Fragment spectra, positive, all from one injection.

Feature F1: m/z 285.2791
#1 55.0546 ... 28.56 (C4H7+)
#2 57.0337 ... 4.24 (C3H5O+)
#3 57.0702 ... 100.00 (C4H9+)
#4 59.0268 ... 3.85
#5 67.0543 ... 8.93 (C5H7+)
#6 69.0700 ... 21.96 (C5H9+)
#7 71.0856 ... 58.54 (C5H11+)
#8 79.0540 ... 4.24 (C6H7+)
#9 81.0699 ... 16.21 (C6H9+)
#10 83.0243 ... 4.50
#11 83.0490 ... 5.54 (C5H7O+)
#12 83.0855 ... 16.49 (C6H11+)
#13 85.1011 ... 16.00 (C6H13+)
#14 89.0597 ... 22.35
#15 93.0699 ... 7.91 (C7H9+ loss of C11H28O2)
#16 95.0855 ... 13.10 (C7H11+ loss of C11H26O2)
#17 97.0652 ... 6.29
#18 97.1012 ... 8.58 (C7H13+ loss of C11H24O2)
#19 103.0754 ... 14.97 (C5H11O2+ loss of C13H26)
#20 117.0914 ... 6.73
#21 135.1167 ... 5.67 (C10H15+ loss of C8H22O2)
#22 223.1036 ... 4.33
#23 241.0278 ... 5.11
#24 285.2783 ... 47.05 (precursor)
ID: [M+H]+ of C18H36O2; a weak lead is stearic acid, CCCCCCCCCCCCCCCCCC(=O)O or something close to it. Likely class: Fatty Acyls. Confidence 0.52. RT 1.0 min.
Candidates for C18H36O2 [M+H]+, with the chance of each: stearic acid, CCCCCCCCCCCCCCCCCC(=O)O: 52%; ethyl hexadecanoate, CCCCCCCCCCCCCCCC(=O)OCC: 6%; none of these: 42%

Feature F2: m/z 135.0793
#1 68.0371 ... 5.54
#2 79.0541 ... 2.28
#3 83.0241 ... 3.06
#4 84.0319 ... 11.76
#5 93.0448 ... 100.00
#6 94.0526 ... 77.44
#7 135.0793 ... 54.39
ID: Best ion formula, uncertain: C9H11O+. A better scan would help confirm this. Some main peaks are unassigned, so the spectrum may be mixed. RT 1.0 min.

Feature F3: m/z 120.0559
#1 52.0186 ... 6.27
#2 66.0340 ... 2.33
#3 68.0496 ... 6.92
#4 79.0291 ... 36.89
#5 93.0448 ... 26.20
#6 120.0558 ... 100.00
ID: Neutral losses: HCN to 93.0448. By mass alone: 93.0448 C5H5N2+, 79.0291 C4H3N2+, 66.0340 C4H4N+. RT 1.0 min.

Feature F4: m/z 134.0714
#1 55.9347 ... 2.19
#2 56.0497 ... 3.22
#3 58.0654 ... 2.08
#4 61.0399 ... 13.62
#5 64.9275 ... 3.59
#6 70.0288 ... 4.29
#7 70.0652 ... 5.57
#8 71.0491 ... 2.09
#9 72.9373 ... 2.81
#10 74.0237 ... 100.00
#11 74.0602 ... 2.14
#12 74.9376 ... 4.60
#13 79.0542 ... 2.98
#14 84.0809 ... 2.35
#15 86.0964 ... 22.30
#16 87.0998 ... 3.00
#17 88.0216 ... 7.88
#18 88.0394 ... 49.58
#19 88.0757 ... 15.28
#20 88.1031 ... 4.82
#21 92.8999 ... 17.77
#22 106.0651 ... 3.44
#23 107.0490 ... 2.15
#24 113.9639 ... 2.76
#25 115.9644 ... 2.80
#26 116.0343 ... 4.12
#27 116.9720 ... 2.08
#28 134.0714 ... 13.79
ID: By mass alone: 86.0964 C5H12N+, 70.0652 C4H8N+. RT 1.0 min.

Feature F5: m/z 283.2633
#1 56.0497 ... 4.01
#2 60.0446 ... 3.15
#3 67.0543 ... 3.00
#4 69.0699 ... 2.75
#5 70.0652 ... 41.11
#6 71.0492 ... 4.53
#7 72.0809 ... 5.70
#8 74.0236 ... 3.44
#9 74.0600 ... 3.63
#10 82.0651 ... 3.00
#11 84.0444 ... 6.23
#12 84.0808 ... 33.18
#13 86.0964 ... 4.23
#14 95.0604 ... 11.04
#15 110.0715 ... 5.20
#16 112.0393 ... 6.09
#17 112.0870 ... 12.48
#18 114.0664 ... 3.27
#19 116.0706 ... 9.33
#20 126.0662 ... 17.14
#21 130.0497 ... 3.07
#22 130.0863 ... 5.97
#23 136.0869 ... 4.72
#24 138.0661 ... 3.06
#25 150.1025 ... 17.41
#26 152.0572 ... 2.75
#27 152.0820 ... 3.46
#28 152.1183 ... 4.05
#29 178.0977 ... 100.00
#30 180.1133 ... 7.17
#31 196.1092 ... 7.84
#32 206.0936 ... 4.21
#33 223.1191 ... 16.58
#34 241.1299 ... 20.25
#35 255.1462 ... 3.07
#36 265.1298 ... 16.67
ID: By mass alone: 72.0809 C4H10N+, 70.0652 C4H8N+. RT 1.0 min.

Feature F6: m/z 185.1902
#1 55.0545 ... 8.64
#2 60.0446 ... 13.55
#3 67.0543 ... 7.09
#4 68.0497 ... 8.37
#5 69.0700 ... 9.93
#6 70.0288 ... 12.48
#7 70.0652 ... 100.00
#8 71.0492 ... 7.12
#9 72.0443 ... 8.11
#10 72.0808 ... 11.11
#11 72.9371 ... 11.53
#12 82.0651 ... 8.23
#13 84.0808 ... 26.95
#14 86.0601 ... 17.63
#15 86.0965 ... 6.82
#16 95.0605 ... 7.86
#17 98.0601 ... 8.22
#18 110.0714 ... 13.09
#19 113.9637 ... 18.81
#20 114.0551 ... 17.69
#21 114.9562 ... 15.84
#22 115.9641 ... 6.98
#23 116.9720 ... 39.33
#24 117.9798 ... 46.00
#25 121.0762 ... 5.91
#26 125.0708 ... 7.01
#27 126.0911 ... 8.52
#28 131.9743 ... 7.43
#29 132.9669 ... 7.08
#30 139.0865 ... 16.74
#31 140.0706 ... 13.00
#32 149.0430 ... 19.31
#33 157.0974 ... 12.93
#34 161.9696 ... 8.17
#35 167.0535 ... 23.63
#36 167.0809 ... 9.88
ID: By mass alone: 71.0492 C4H7O+, 69.0700 C5H9+, 55.0545 C4H7+. RT 1.0 min.

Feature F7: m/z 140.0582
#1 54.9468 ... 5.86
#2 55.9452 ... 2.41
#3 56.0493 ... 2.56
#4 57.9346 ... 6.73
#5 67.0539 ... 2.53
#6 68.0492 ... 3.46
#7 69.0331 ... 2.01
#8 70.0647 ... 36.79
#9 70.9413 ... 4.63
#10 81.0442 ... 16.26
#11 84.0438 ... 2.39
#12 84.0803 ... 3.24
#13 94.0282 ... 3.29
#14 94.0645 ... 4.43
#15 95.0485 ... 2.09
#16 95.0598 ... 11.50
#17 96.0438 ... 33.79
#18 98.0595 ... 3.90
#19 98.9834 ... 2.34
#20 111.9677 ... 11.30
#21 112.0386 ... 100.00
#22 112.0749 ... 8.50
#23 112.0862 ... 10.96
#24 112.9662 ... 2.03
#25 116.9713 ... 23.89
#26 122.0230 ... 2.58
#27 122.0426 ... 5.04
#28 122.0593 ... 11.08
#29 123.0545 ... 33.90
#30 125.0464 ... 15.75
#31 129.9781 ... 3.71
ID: By mass alone: 123.0545 C6H7N2O+, 112.0386 C5H6NO2+, 96.0438 C5H6NO+, 95.0598 C5H7N2+, 81.0442 C4H5N2+, 70.0647 C4H8N+. RT 1.1 min.

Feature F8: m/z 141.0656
#1 56.9421 ... 2.57
#2 81.0442 ... 45.63 (C4H5N2+ loss of C2H4O2)
#3 95.0598 ... 27.27 (C5H7N2+ loss of CH2O2)
#4 113.9630 ... 3.21
#5 123.0545 ... 100.00 (C6H7N2O+ loss of H2O)
#6 141.0649 ... 19.13 (precursor)
ID: Tentatively imidazole propionate, O=C(O)CCc1c[nH]cn1 (C6H8N2O2, [M+H]+). Likely class: Azoles. Confidence 0.53. RT 1.1 min.
Candidates for C6H8N2O2 [M+H]+, with the chance of each: imidazole propionate, O=C(O)CCc1c[nH]cn1: 53%; 2-(1,2-dihydropyrazin-2-yl)acetic acid, O=C(O)CC1C=NC=CN1: 5%; none of these: 42%

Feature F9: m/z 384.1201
#1 69.0443 ... 17.05 (C3H5N2+)
#2 70.0647 ... 10.97 (C4H8N+)
#3 84.0802 ... 4.25 (C5H10N+)
#4 87.0257 ... 16.48 (C4H7S+)
#5 107.0485 ... 51.90 (C7H7O+)
#6 110.0707 ... 4.47 (C5H8N3+)
#7 113.0340 ... 7.89 (C4H5N2O2+)
#8 114.0365 ... 44.56 (C5H8NS+)
#9 115.0205 ... 5.19 (C5H7OS+)
#10 116.0700 ... 6.14 (C5H10NO2+)
#11 122.0594 ... 9.71 (C7H8NO+)
#12 126.0368 ... 7.98 (C6H8NS+)
#13 128.0520 ... 9.66 (C6H10NS+)
#14 133.0282 ... 4.42 (C8H5O2+)
#15 134.0593 ... 6.08 (C8H8NO+)
#16 136.0750 ... 5.08 (C8H10NO+)
#17 143.0628 ... 8.62 (C6H11N2S+)
#18 146.0591 ... 4.34 (C9H8NO+)
#19 148.0749 ... 5.28 (C9H10NO+)
#20 160.0417 ... 67.14 (C6H10NO2S+)
#21 163.0853 ... 7.28 (C9H11N2O+)
#22 174.0558 ... 6.54
#23 180.0642 ... 5.12 (C9H10NO3+)
#24 183.0572 ... 7.71 (C8H11N2OS+)
#25 189.0680 ... 100.00
#26 191.0803 ... 11.62 (C10H11N2O2+ loss of C6H11NO4S)
#27 229.0627 ... 10.64 (C9H13N2O3S+ loss of C7H9NO3)
#28 243.1111 ... 7.57 (C14H15N2O2+ loss of C2H7NO4S)
#29 273.0522 ... 4.48 (C10H13N2O5S+ loss of C6H9NO)
#30 277.0986 ... 7.92 (C14H17N2O2S+ loss of C2H5NO4)
#31 295.1093 ... 6.74 (C14H19N2O3S+ loss of C2H3NO3)
#32 305.0932 ... 8.26 (C15H17N2O3S+ loss of CH5NO3)
#33 321.0876 ... 4.82 (C15H17N2O4S+ loss of CH5NO2)
#34 323.1036 ... 92.24 (C15H19N2O4S+ loss of CH3NO2)
#35 349.0823 ... 4.14 (C16H17N2O5S+ loss of H2O + NH3)
#36 367.0928 ... 14.22 (C16H19N2O6S+ loss of NH3)
ID: [M+H]+ of C16H21N3O6S; a weak lead is amoxicilloic acid, CC1(C)SC(C(NC(=O)C(N)c2ccc(O)cc2)C(=O)O)NC1C(=O)O or something close to it. Likely class: Carboxylic acids and derivatives. Confidence 0.50. RT 1.1 min.
Candidates for C16H21N3O6S [M+H]+, with the chance of each: amoxicilloic acid, CC1(C)SC(C(NC(=O)C(N)c2ccc(O)cc2)C(=O)O)NC1C(=O)O: 50%; CC(C)(S)C(N=CC(NC(=O)C(N)c1ccc(O)cc1)C(=O)O)C(=O)O: 4%; none of these: 46%

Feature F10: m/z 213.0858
#1 70.0647 ... 59.86 (C4H8N+ loss of C5H5NO4)
#2 84.0802 ... 7.41 (C5H10N+ loss of C4H3NO4)
#3 116.0699 ... 7.41 (C5H10NO2+ loss of C4H3NO2)
#4 121.0754 ... 4.86 (C7H9N2+ loss of C2H4O4)
#5 123.0547 ... 2.23
#6 125.0702 ... 100.00 (C6H9N2O+ loss of C3H4O3)
#7 126.0908 ... 2.05
#8 149.0698 ... 4.94 (C8H9N2O+ loss of CH2O2 + H2O)
#9 153.0649 ... 19.19 (C7H9N2O2+ loss of C2H4O2)
#10 154.0852 ... 2.74
#11 167.0805 ... 5.11 (C8H11N2O2+ loss of CH2O2)
#12 167.1158 ... 3.18
#13 195.0753 ... 72.51 (C9H11N2O3+ loss of H2O)
#14 195.1101 ... 2.04
#15 213.0851 ... 16.52 (precursor)
ID: [M+H]+ of C9H12N2O4; a weak lead is O=C(O)CC1NC(=O)C2CCCN2C1=O or something close to it. Confidence 0.55. RT 1.1 min.
Candidates for C9H12N2O4 [M+H]+, with the chance of each: O=C(O)CC1NC(=O)C2CCCN2C1=O: 55%; none of these: 45%

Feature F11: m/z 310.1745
#1 70.0647 ... 100.00 (C4H8N+)
#2 84.0803 ... 11.22 (C5H10N+)
#3 86.0958 ... 2.02
#4 98.0595 ... 14.78 (C5H8NO+)
#5 110.0593 ... 2.12
#6 116.0699 ... 18.77 (C5H10NO2+ loss of C10H14N2O2)
#7 126.0542 ... 10.83 (C6H8NO2+ loss of C9H16N2O2)
#8 167.1171 ... 2.12
#9 195.1116 ... 8.96 (C10H15N2O2+ loss of C5H9NO2)
#10 213.1221 ... 47.41 (C10H17N2O3+ loss of C5H7NO)
#11 310.1742 ... 42.14 (precursor)
ID: [M+H]+ of C15H23N3O4; probably Pro-Pro-Pro, O=C(O)C1CCCN1C(=O)C1CCCN1C(=O)C1CCCN1 or a near isomer. Confidence 0.78. RT 1.1 min.
Candidates for C15H23N3O4 [M+H]+, with the chance of each: Pro-Pro-Pro, O=C(O)C1CCCN1C(=O)C1CCCN1C(=O)C1CCCN1: 78%; none of these: 22%

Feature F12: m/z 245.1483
#1 58.0650 ... 9.75 (C3H8N+ loss of C8H13NO4)
#2 59.0728 ... 3.45
#3 60.0552 ... 1.85
#4 60.0806 ... 8.84 (C3H10N+ loss of C8H11NO4)
#5 68.0489 ... 3.79 (C4H6N+ loss of C7H15NO4)
#6 69.0692 ... 2.04
#7 70.0648 ... 39.48 (C4H8N+ loss of C7H13NO4)
#8 71.0484 ... 2.44 (C4H7O+ loss of C7H14N2O3)
#9 71.0598 ... 1.37
#10 72.0800 ... 2.44 (C4H10N+ loss of C7H11NO4)
#11 74.0229 ... 2.29 (C2H4NO2+ loss of C9H17NO2)
#12 84.0434 ... 2.08
#13 84.0803 ... 8.44 (C5H10N+ loss of C6H11NO4)
#14 86.0595 ... 17.36 (C4H8NO+ loss of C7H13NO3)
#15 86.0959 ... 41.21 (C5H12N+ loss of C6H9NO4)
#16 88.0747 ... 1.90
#17 98.0594 ... 2.90 (C5H8NO+ loss of C6H13NO3)
#18 100.0751 ... 12.11 (C5H10NO+ loss of C6H11NO3)
#19 112.0745 ... 2.63 (C6H10NO+ loss of C5H11NO3)
#20 112.0857 ... 1.73
#21 114.0544 ... 7.05 (C5H8NO2+ loss of C6H13NO2)
#22 115.0853 ... 2.70 (C5H11N2O+ loss of C6H10O3)
#23 116.0699 ... 10.13 (C5H10NO2+ loss of C6H11NO2)
#24 132.0647 ... 56.49 (C5H10NO3+ loss of C6H11NO)
#25 140.0698 ... 8.07 (C7H10NO2+ loss of C4H11NO2)
#26 140.1057 ... 1.36
#27 158.0792 ... 3.70
#28 158.0892 ... 3.35
#29 175.1174 ... 2.40
#30 181.0961 ... 3.63 (C9H13N2O2+ loss of C2H8O2)
#31 186.1118 ... 3.40 (C9H16NO3+ loss of C2H5NO)
#32 199.1053 ... 2.96
#33 199.1238 ... 1.27
#34 227.0997 ... 1.84
#35 228.1313 ... 2.89
#36 245.1469 ... 100.00 (precursor)
ID: C11H21N2O4+; most likely C11H20N2O4 as [M+H]+. No structure assigned. Likely class: Carboxylic acids and derivatives. Confidence 0.78. RT 1.1 min.
Candidates for C11H20N2O4 [M+H]+, with the chance of each: isoleucyl-hydroxyproline, CCC(C)C(N)C(=O)N1CC(O)CC1C(=O)O: 10%; CC(C)CC(N)C(=O)N1CC(O)CC1C(=O)O: 9%; none of these: 81%

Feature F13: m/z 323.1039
#1 58.0650 ... 5.28 (C3H8N+)
#2 60.0555 ... 17.97
#3 69.0444 ... 19.40 (C3H5N2+)
#4 70.0648 ... 9.48 (C4H8N+)
#5 84.0803 ... 24.33 (C5H10N+)
#6 86.0960 ... 4.47 (C5H12N+)
#7 87.0258 ... 14.10 (C4H7S+)
#8 89.0161 ... 3.19
#9 104.0520 ... 3.51
#10 107.0485 ... 81.98 (C7H7O+)
#11 110.0704 ... 3.20
#12 114.0366 ... 14.09 (C5H8NS+)
#13 115.0204 ... 3.66
#14 116.0696 ... 3.70
#15 122.0594 ... 5.09 (C7H8NO+)
#16 126.0365 ... 18.54 (C6H8NS+ loss of C9H11NO4)
#17 127.0860 ... 7.26 (C6H11N2O+ loss of C9H8O3S)
#18 128.0521 ... 11.94 (C6H10NS+ loss of C9H9NO4)
#19 130.0858 ... 4.43 (C6H12NO2+ loss of C9H7NO2S)
#20 133.0276 ... 7.62 (C8H5O2+ loss of C7H14N2O2S)
#21 134.0591 ... 3.26
#22 136.0750 ... 4.30 (C8H10NO+ loss of C7H9NO3S)
#23 143.0630 ... 8.52 (C6H11N2S+ loss of C9H8O4)
#24 146.0592 ... 5.94 (C9H8NO+ loss of C6H11NO3S)
#25 150.0553 ... 3.94
#26 160.0419 ... 11.15 (C6H10NO2S+ loss of C9H9NO2)
#27 163.0850 ... 4.01 (C9H11N2O+ loss of C6H8O3S)
#28 174.0569 ... 4.68 (C7H12NO2S+ loss of C8H7NO2)
#29 189.0682 ... 100.00 (C7H13N2O2S+ loss of C8H6O2)
#30 191.0800 ... 6.30 (C10H11N2O2+ loss of C5H8O2S)
#31 229.0620 ... 3.91
#32 235.1001 ... 5.92
#33 277.0973 ... 5.37
#34 295.1086 ... 2.77
#35 305.0948 ... 5.77 (C15H17N2O3S+ loss of H2O)
#36 323.1034 ... 66.46 (precursor)
ID: C15H19N2O4S+; most likely C15H18N2O4S as [M+H]+. No structure assigned. Confidence 0.77. RT 1.2 min.

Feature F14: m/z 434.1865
#1 58.0650 ... 4.94 (C3H8N+)
#2 70.0648 ... 9.01 (C4H8N+)
#3 72.0804 ... 24.48 (C4H10N+)
#4 74.0054 ... 1.73 (C2H4NS+)
#5 84.0439 ... 1.90 (C4H6NO+)
#6 84.0803 ... 8.98 (C5H10N+)
#7 86.0594 ... 2.01 (C4H8NO+)
#8 98.0958 ... 2.28 (C6H12N+)
#9 99.0548 ... 2.95 (C4H7N2O+)
#10 107.9930 ... 5.58 (C2H6NS2+)
#11 110.0961 ... 4.60 (C7H12N+)
#12 112.0387 ... 9.15 (C5H6NO2+)
#13 112.0752 ... 1.70 (C6H10NO+)
#14 112.1113 ... 8.32 (C7H14N+)
#15 127.0859 ... 26.83 (C6H11N2O+)
#16 129.1378 ... 2.08 (C7H17N2+)
#17 141.1016 ... 2.01 (C7H13N2O+)
#18 144.0104 ... 1.60 (C5H6NO2S+)
#19 146.0264 ... 1.68 (C5H8NO2S+)
#20 150.0034 ... 1.70
#21 151.0855 ... 3.14 (C8H11N2O+)
#22 153.1012 ... 2.16 (C8H13N2O+)
#23 155.1171 ... 1.66 (C8H15N2O+)
#24 159.0578 ... 5.89 (C6H11N2OS+)
#25 169.0962 ... 24.45 (C8H13N2O2+)
#26 183.1119 ... 2.74 (C9H15N2O2+)
#27 201.0680 ... 18.02
#28 235.0554 ... 2.66
#29 240.1685 ... 3.93 (C12H22N3O2+ loss of C5H10N2O2S2)
#30 257.1960 ... 1.88 (C12H25N4O2+ loss of C5H7NO2S2)
#31 272.1415 ... 1.83 (C12H22N3O2S+ loss of C5H10N2O2S)
#32 306.1278 ... 2.32 (C12H24N3O2S2+ loss of C5H8N2O2)
#33 323.1546 ... 5.16 (C12H27N4O2S2+ loss of C5H5NO2)
#34 392.1749 ... 2.13 (C15H30N5O3S2+ loss of C2H2O)
#35 416.1772 ... 3.61 (C17H30N5O3S2+ loss of H2O)
#36 434.1862 ... 100.00 (precursor)
ID: C17H32N5O4S2+; most likely C17H31N5O4S2 as [M+H]+. No structure assigned. Likely class: Carboxylic acids and derivatives. Confidence 0.85. RT 1.2 min.

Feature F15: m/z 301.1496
#1 70.0648 ... 44.43 (C4H8N+)
#2 71.0488 ... 5.20 (C4H7O+)
#3 74.0232 ... 2.76
#4 74.0596 ... 5.94 (C3H8NO+)
#5 84.0803 ... 8.70 (C5H10N+)
#6 88.0752 ... 2.31
#7 95.0598 ... 3.98
#8 112.0499 ... 23.27 (C4H6N3O+ loss of C8H15NO4)
#9 112.0750 ... 4.93 (C6H10NO+ loss of C6H11N3O4)
#10 114.0654 ... 2.74
#11 116.0700 ... 28.52 (C5H10NO2+ loss of C7H11N3O3)
#12 136.0860 ... 2.40
#13 151.0856 ... 2.45
#14 158.0804 ... 11.67 (C7H12NO3+ loss of C5H9N3O2)
#15 164.0810 ... 63.82 (C8H10N3O+ loss of C4H11NO4)
#16 181.1071 ... 2.07
#17 190.0965 ... 4.76 (C10H12N3O+ loss of C2H9NO4)
#18 210.0862 ... 11.77 (C9H12N3O3+ loss of C3H9NO2)
#19 227.1125 ... 10.40 (C9H15N4O3+ loss of C3H6O2)
#20 269.1227 ... 100.00 (C11H17N4O4+ loss of CH4O)
#21 283.1280 ... 2.45
#22 301.1483 ... 9.48 (precursor)
ID: Best ion formula, uncertain: C12H21N4O5+. A better scan would help confirm this. Confidence 0.62. RT 1.3 min.

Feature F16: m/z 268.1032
#1 60.0443 ... 2.75
#2 67.0539 ... 3.20
#3 84.0803 ... 33.20 (C5H10N+ loss of C5H4N4O4)
#4 85.0642 ... 2.78
#5 85.0836 ... 6.06
#6 86.0959 ... 3.07
#7 96.0438 ... 8.80 (C5H6NO+ loss of C5H8N4O3)
#8 97.0755 ... 2.15
#9 126.0908 ... 4.02 (C7H12NO+ loss of C3H2N4O3)
#10 130.0856 ... 8.73 (C6H12NO2+ loss of C4H2N4O2)
#11 131.0891 ... 2.84
#12 136.0611 ... 100.00 (C5H6N5+ loss of C5H8O4)
#13 197.0546 ... 4.47 (C8H9N2O4+ loss of C2H5N3)
#14 268.1026 ... 7.04 (precursor)
ID: [M+H]+ of C10H13N5O4; a weak lead is Adenosine, Nc1ncnc2c1ncn2C1OC(CO)C(O)C1O or something close to it. Likely class: Purine nucleosides. Confidence 0.61. RT 1.4 min.
Candidates for C10H13N5O4 [M+H]+, with the chance of each: Adenosine, Nc1ncnc2c1ncn2C1OC(CO)C(O)C1O: 37%; none of these: 63%

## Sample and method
Species: Mus musculus
Acquired on: Q Exactive
Material: feces
Strain: C57BL/6J
Method: Q Exactive
Dataset: Hyperglycemic Gut Antibiotic Resilience
Accession: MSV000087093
